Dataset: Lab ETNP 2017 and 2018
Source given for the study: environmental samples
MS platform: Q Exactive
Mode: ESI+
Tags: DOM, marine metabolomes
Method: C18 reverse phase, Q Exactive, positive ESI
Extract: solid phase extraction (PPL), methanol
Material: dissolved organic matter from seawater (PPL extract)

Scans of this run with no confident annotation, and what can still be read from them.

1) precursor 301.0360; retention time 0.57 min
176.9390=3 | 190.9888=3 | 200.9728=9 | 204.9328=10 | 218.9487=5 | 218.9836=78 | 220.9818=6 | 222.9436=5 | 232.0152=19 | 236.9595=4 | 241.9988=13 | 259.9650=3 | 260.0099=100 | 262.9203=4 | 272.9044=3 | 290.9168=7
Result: Reads as inorganic or metal-containing ion.

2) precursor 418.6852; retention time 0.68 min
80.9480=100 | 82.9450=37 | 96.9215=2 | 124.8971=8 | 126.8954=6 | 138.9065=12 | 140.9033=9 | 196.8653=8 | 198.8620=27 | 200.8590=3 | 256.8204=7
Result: Reads as inorganic or metal-containing ion.

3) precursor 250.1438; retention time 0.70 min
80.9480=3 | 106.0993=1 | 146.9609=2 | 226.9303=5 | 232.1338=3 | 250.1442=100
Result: Tentative composition C14H20NO3+.

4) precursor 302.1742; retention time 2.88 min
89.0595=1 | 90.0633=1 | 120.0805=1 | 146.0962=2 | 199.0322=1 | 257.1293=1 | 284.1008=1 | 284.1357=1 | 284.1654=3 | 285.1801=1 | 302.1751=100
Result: Formula candidates: C18H24NO3+, score 0.88. Top candidate: [M+H]+ of C18H23NO3. If C18H24NO3+: assigned ions: 284.1654 C18H22NO2+, 146.0962 C10H12N+, 120.0805 C8H10N+. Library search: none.

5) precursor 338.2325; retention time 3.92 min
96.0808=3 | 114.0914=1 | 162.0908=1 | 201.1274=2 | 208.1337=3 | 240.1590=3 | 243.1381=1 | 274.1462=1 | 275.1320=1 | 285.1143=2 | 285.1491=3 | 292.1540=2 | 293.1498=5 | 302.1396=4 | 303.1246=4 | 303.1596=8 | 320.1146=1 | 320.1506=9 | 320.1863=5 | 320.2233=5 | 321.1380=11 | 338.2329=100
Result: Tentative composition C19H32NO4+.

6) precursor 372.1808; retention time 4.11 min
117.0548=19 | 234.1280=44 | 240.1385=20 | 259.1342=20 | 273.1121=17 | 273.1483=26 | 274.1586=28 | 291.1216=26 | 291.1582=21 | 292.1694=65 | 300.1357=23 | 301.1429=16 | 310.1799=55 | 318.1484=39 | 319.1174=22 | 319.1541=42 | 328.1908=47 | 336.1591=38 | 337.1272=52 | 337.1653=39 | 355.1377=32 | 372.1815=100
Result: Likely formula C21H25NO5 ([M+H]+, ion C21H26NO5+).
Assigned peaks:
- 117.0548 C5H9O3+
- 234.1280 C17H16N+
- 240.1385 C16H18NO+
- 273.1121 C16H17O4+ loss of C5H9NO
- 273.1483 C17H21O3+ loss of C4H5NO2
- 274.1586 C20H20N+ loss of CH6O5
- 291.1216 C16H19O5+ loss of C5H7N
- 291.1582 C17H23O4+ loss of C4H3NO
- 292.1694 C20H22NO+ loss of CH4O4
- 300.1357 C18H20O4+•
- 301.1429 C18H21O4+ loss of C3H5NO
- 310.1799 C20H24NO2+ loss of CH2O3
- 318.1484 C21H20NO2+ loss of 3 H2O
- 319.1541 C18H23O5+ loss of C3H3N
- 328.1908 C20H26NO3+ loss of CO2
- 336.1591 C21H22NO3+ loss of 2 H2O
- 372.1815 precursor

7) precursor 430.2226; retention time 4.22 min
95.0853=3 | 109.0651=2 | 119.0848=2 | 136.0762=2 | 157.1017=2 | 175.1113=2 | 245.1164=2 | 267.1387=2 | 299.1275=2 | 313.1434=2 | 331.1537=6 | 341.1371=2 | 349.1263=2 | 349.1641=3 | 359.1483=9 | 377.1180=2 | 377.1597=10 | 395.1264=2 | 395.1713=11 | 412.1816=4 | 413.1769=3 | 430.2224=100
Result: By mass alone: 157.1017 C12H13+, 136.0762 C8H10NO+, 109.0651 C7H9O+, 95.0853 C7H11+. Possible markers: 136.0762 (tyrosine immonium). No formula scored well. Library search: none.

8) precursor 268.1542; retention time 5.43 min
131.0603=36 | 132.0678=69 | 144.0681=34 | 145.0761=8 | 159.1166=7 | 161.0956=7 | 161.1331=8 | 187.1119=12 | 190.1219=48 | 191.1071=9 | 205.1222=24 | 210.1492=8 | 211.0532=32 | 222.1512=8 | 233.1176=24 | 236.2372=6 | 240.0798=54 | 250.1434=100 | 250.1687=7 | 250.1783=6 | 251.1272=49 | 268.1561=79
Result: Neutral losses: NH3 to 251.1272, H2O to 250.1434, H2O + NH3 to 233.1176. By mass alone: 161.1331 C12H17+, 159.1166 C12H15+, 145.0761 C9H9N2+, 131.0603 C8H7N2+. No formula scored well. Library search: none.

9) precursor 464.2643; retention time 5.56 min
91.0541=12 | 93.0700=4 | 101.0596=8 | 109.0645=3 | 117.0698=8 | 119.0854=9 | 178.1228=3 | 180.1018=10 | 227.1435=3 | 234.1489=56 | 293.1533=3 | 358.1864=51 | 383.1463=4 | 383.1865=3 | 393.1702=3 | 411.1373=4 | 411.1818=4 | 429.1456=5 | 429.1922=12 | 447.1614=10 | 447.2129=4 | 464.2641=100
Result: Composition C25H38NO7+; not identified further. This scan alone may not settle the call.
Assigned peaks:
- 91.0541 C7H7+
- 93.0700 C7H9+
- 101.0596 C5H9O2+
- 109.0645 C7H9O+
- 117.0698 C9H9+
- 119.0854 C9H11+
- 178.1228 C11H16NO+
- 180.1018 C10H14NO2+
- 227.1435 C16H19O+
- 234.1489 C14H20NO2+
- 358.1864 C17H28NO7+
- 383.1865 C23H27O5+ loss of C2H11NO2
- 464.2641 precursor

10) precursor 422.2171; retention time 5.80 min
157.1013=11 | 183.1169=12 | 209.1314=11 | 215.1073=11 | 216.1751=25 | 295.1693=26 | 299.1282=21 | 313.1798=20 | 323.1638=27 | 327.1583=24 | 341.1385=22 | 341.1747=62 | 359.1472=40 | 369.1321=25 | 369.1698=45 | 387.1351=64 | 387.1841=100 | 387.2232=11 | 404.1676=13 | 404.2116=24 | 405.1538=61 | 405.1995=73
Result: Composition C22H32NO7+; not identified further.

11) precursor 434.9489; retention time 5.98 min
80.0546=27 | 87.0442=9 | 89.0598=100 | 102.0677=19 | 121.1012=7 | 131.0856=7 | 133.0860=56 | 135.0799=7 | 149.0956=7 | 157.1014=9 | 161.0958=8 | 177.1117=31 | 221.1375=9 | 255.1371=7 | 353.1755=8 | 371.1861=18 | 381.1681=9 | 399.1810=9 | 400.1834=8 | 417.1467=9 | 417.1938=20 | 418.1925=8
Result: By mass alone: 157.1014 C12H13+, 133.0860 C6H13O3+, 131.0856 C10H11+, 121.1012 C9H13+, 89.0598 C4H9O2+, 87.0442 C4H7O2+. Possible markers: 133.0860 (polyethylene glycol unit), 89.0598 (polyethylene glycol unit). No formula scored well. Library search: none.

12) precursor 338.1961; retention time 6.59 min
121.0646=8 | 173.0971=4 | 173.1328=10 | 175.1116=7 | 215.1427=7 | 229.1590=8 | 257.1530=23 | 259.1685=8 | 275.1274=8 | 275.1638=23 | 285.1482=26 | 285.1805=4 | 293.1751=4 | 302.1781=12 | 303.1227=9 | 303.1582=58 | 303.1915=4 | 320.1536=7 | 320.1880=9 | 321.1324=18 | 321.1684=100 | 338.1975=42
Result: Likely formula C18H24O5 ([M+NH4]+, ion C18H28NO5+).
Assigned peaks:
- 121.0646 C8H9O+
- 173.0971 C12H13O+
- 173.1328 C13H17+
- 175.1116 C12H15O+
- 215.1427 C15H19O+
- 229.1590 C16H21O+
- 257.1530 C17H21O2+ loss of CH7NO3
- 259.1685 C17H23O2+ loss of CH5NO3
- 275.1274 C16H19O4+ loss of C2H9NO
- 275.1638 C17H23O3+ loss of CH5NO2
- 285.1482 C18H21O3+ loss of 2 H2O + NH3
- 293.1751 C17H25O4+ loss of CH3NO
- 303.1582 C18H23O4+ loss of H2O + NH3
- 338.1975 precursor

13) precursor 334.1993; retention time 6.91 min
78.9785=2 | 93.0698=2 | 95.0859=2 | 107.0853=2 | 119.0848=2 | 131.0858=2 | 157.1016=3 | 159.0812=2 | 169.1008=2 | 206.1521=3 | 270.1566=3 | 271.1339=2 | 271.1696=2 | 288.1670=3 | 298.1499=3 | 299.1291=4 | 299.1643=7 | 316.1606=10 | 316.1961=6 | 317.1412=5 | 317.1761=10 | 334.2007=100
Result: Composition C17H29NNaO4+; not identified further. This ion alone may not settle the call.

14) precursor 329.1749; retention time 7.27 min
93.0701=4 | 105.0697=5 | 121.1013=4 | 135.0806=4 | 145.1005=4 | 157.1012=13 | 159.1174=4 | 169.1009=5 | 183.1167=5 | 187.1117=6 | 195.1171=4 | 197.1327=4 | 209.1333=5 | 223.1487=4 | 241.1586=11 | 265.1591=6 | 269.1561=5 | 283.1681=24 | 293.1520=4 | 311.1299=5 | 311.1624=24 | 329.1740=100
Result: Composition C20H25O4+; not identified further.
Assigned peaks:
- 93.0701 C7H9+
- 105.0697 C8H9+
- 121.1013 C9H13+
- 135.0806 C9H11O+
- 145.1005 C11H13+
- 157.1012 C12H13+
- 159.1174 C12H15+
- 169.1009 C13H13+
- 183.1167 C14H15+
- 187.1117 C13H15O+
- 195.1171 C15H15+
- 197.1327 C15H17+
- 209.1333 C16H17+
- 223.1487 C17H19+
- 241.1586 C17H21O+ loss of C3H4O3
- 265.1591 C19H21O+ loss of CH2O2 + H2O
- 329.1740 precursor

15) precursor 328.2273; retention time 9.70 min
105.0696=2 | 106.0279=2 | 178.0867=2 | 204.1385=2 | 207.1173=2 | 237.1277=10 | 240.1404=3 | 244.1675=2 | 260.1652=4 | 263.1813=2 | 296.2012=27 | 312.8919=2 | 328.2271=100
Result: Tentative composition C21H30NO2+.
Assigned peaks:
- 105.0696 C8H9+
- 106.0279 C6H4NO+
- 178.0867 C10H12NO2+
- 204.1385 C13H18NO+
- 260.1652 C16H22NO2+ loss of C5H8
- 296.2012 C20H26NO+ loss of CH4O
- 328.2271 precursor
Possible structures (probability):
- COC(=O)c1cccc2c3c(n(C(C)C)c12)CCC(C(C)(C)C)C3 as [M+H]+ 11%
- COC1=C(C)CC23CCN(C)C(Cc4ccc(OC)c(C)c42)C3C1 as [M+H]+ 5%
- COC(=O)C1CCC2C3CCC4N(C)C(=O)C=CC4(C)C3CCC12C as [M+H-H2O]+ 4%
- none of these 80%

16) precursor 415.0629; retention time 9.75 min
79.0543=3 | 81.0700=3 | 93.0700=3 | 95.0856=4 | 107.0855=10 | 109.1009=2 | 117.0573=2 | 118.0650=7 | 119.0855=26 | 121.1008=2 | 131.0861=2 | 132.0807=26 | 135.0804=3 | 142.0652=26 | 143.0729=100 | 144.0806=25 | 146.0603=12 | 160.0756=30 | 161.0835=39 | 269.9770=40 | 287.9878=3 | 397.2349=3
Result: Formula candidates: C16H19N2O7S2+, score 0.62. Top candidate: [M+H]+ of C16H18N2O7S2. If C16H19N2O7S2+: main product ions: 160.0756 C10H10NO+, 146.0603 C9H8NO+, 144.0806 C10H10N+, 142.0652 C10H8N+, 132.0807 C9H10N+, 119.0855 C9H11+, 118.0650 C8H8N+, 107.0855 C8H11+. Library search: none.

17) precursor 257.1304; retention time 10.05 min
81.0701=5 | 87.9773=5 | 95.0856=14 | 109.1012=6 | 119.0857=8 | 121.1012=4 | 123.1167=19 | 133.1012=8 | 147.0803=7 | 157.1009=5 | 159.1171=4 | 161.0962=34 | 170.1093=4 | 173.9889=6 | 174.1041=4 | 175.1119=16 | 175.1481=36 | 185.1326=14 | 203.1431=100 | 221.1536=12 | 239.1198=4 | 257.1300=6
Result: Likely formula C14H21ClO2 ([M+H]+, ion C14H22ClO2+).
Assigned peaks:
- 81.0701 C6H9+
- 95.0856 C7H11+
- 109.1012 C8H13+
- 119.0857 C9H11+
- 123.1167 C9H15+
- 133.1012 C10H13+
- 157.1009 C12H13+
- 159.1171 C12H15+ loss of C2H7ClO2
- 161.0962 C11H13O+ loss of C3H9ClO
- 175.1119 C12H15O+ loss of C2H7ClO
- 175.1481 C13H19+ loss of CH3ClO2
- 185.1326 C14H17+ loss of H5ClO2
- 203.1431 C14H19O+ loss of H3ClO
- 221.1536 C14H21O2+ loss of HCl
- 239.1198 C14H20ClO+ loss of H2O
- 257.1300 precursor

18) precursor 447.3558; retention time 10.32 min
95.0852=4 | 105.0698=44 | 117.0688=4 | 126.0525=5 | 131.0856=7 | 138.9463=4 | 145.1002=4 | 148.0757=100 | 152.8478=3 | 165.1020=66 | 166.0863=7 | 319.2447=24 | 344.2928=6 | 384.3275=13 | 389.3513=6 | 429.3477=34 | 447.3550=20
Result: Likely formula C27H46N2O3 ([M+H]+, ion C27H47N2O3+).
Assigned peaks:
- 95.0852 C7H11+
- 105.0698 C8H9+
- 131.0856 C10H11+
- 148.0757 C9H10NO+
- 165.1020 C9H13N2O+
- 166.0863 C9H12NO2+
- 384.3275 C26H42NO+ loss of CH5NO2
- 389.3513 C25H45N2O+ loss of C2H2O2
- 429.3477 C27H45N2O2+ loss of H2O
- 447.3550 precursor

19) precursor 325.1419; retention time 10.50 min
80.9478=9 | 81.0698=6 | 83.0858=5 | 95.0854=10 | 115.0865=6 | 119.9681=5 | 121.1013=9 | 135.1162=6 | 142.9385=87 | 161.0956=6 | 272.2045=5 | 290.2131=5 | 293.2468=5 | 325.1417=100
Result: By mass alone: 121.1013 C9H13+, 115.0865 C5H11N2O+, 95.0854 C7H11+, 83.0858 C6H11+, 81.0698 C6H9+. No formula scored well. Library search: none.

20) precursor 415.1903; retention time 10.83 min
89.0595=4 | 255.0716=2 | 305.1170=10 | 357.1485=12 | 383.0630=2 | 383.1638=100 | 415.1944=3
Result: Neutral losses: CH4O to 383.1638. Formula candidates: C27H27O4+, score 0.81; C19H31N2O6S+, score 0.15. If C27H27O4+: fragment formulas: 383.1638 C26H23O3+, 357.1485 C24H21O3+, 305.1170 C20H17O3+. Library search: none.

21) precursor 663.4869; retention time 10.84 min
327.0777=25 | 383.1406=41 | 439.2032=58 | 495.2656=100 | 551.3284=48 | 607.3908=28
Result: Composition C35H68NO10+; not identified further. The selected precursor is its M+1 isotope peak.

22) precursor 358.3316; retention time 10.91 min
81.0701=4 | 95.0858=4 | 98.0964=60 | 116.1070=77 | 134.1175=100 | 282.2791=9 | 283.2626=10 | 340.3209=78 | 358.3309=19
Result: [M+H]+ of C21H43NO3; probably N,N-bis(2-hydroxypropyl)pentadecanamide, CCCCCCCCCCCCCCC(=O)N(CC(C)O)CC(C)O or a near isomer.
Assigned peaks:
- 98.0964 C6H12N+
- 116.1070 C6H14NO+
- 134.1175 C6H16NO2+
- 282.2791 C18H36NO+ loss of C3H8O2
- 283.2626 C18H35O2+ loss of C3H9NO
- 340.3209 C21H42NO2+ loss of H2O
- 358.3309 precursor
Possible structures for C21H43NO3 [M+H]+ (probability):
- N,N-bis(2-hydroxypropyl)pentadecanamide, CCCCCCCCCCCCCCC(=O)N(CC(C)O)CC(C)O 82%
- none of these 18%
